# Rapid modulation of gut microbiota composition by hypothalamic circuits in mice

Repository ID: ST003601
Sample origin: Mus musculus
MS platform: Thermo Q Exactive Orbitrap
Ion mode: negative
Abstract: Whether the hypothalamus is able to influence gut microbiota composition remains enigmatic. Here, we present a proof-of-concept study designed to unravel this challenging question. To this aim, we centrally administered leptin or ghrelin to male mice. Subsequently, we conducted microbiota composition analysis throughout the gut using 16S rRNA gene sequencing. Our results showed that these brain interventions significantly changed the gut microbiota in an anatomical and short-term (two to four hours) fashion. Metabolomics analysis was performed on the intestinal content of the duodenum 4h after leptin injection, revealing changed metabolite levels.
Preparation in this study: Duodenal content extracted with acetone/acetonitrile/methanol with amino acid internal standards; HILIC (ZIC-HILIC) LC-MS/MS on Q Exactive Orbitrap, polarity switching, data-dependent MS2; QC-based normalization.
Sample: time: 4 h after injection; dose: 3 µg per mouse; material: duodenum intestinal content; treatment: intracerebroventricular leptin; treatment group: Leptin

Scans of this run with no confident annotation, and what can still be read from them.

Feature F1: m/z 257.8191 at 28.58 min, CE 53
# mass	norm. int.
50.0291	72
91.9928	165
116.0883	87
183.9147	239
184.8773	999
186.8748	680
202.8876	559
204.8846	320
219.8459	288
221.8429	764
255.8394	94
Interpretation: Reads as inorganic or metal-containing ion.

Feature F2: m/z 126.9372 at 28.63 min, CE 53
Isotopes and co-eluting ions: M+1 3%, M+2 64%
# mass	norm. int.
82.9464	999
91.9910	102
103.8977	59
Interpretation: Reads as inorganic or metal-containing ion. A better scan would help confirm this.

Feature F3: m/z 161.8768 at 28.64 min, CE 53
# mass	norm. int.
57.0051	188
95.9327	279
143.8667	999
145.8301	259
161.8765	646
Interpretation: Reads as inorganic or metal-containing ion.

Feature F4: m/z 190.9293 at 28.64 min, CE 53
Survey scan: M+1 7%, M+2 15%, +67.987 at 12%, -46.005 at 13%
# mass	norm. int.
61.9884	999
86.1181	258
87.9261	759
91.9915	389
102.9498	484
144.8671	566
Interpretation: Reads as inorganic or metal-containing ion.

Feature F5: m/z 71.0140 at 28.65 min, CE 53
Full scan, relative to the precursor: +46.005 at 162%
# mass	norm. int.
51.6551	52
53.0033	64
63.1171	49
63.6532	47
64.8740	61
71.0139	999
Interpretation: The ion is C3H3O2-. A better scan would help confirm this.

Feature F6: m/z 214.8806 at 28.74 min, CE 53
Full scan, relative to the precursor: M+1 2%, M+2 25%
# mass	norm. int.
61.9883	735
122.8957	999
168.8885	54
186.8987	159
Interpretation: Reads as inorganic or metal-containing ion.

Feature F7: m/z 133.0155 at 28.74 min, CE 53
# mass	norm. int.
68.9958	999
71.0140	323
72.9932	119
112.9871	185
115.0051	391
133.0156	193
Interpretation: Ion formula probably C5HN4O-. A better scan would help confirm this. The spectrum may be mixed.

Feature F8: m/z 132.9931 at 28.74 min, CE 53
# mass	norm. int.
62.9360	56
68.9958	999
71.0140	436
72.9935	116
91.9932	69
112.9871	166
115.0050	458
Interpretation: By mass alone: 71.0140 C3H3O2-. The spectrum may be mixed.

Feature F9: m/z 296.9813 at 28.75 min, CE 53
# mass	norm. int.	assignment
50.9856	159	CNaO-
68.9958	999
91.9918	480
183.0139	323
195.0684	215
273.1419	241
Interpretation: Ion formula probably C5H4F6NaO6-. This ion alone may not settle the call.

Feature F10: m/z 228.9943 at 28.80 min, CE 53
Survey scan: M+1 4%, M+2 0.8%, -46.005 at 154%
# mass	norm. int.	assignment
68.9958	999	CF3-
69.9992	364
96.0573	34
112.9869	160
113.9903	211
183.9934	57
213.9696	43
Interpretation: The ion is C4H3F6O4-. Likely class: Organooxygen compounds. A better scan would help confirm this.

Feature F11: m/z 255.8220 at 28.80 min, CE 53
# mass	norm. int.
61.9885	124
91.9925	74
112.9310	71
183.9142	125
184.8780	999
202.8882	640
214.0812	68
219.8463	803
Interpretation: Reads as inorganic or metal-containing ion.

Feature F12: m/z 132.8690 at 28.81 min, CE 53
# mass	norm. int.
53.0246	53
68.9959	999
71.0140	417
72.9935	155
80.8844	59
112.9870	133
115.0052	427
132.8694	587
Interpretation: No confident match or formula. The spectrum may be mixed.

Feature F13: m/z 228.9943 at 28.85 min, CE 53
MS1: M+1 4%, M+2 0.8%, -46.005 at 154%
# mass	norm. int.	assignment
68.9958	999	CF3-
112.9871	315
182.9897	81	C3HF6O2- loss of CH2O2
Interpretation: Ion formula probably C4H3F6O4-.

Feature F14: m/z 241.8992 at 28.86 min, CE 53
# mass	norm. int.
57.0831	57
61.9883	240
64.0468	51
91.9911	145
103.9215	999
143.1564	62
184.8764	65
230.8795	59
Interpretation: Reads as inorganic or metal-containing ion. A better scan would help confirm this.

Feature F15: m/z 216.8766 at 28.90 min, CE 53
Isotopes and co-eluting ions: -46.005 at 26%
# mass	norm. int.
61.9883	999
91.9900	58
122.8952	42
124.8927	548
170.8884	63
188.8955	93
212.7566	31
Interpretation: Reads as inorganic or metal-containing ion.

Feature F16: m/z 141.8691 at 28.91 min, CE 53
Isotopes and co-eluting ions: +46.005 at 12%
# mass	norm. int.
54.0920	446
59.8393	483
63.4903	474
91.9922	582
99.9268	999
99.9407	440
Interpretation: Reads as inorganic or metal-containing ion. A better scan would help confirm this.

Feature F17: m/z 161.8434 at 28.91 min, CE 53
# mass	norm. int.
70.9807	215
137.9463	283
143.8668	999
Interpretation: Reads as inorganic or metal-containing ion. A better scan would help confirm this. The spectrum may be mixed.

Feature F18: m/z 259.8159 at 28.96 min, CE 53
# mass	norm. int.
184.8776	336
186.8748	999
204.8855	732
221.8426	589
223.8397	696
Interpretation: Reads as inorganic or metal-containing ion.

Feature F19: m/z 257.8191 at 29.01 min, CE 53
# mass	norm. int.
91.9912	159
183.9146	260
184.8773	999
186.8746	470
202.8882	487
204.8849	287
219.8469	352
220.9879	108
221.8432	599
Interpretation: Reads as inorganic or metal-containing ion.

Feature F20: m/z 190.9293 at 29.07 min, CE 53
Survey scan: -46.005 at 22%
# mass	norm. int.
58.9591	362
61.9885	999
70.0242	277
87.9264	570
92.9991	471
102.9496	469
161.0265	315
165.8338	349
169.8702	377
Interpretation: Reads as inorganic or metal-containing ion. A better scan would help confirm this.

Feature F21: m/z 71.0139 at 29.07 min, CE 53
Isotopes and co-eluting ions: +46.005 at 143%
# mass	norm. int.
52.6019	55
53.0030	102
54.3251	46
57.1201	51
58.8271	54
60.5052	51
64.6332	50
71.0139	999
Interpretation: The ion is C3H3O2-. A better scan would help confirm this.

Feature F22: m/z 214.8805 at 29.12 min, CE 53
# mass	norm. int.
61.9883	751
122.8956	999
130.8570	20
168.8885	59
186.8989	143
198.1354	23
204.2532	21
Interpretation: Reads as inorganic or metal-containing ion.

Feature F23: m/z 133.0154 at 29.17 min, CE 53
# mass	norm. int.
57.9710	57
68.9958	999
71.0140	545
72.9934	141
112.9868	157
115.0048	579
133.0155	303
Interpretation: Ion formula probably C5HN4O-. A better scan would help confirm this. The spectrum may be mixed.

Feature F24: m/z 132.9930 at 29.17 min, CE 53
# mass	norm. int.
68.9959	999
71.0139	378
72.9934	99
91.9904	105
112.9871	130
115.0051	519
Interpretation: By mass alone: 71.0139 C3H3O2-. The spectrum may be mixed.

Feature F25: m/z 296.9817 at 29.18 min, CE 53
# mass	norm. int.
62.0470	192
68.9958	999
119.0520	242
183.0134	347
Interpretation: Ion formula probably C5H4F6NaO6-. This ion alone may not settle the call.
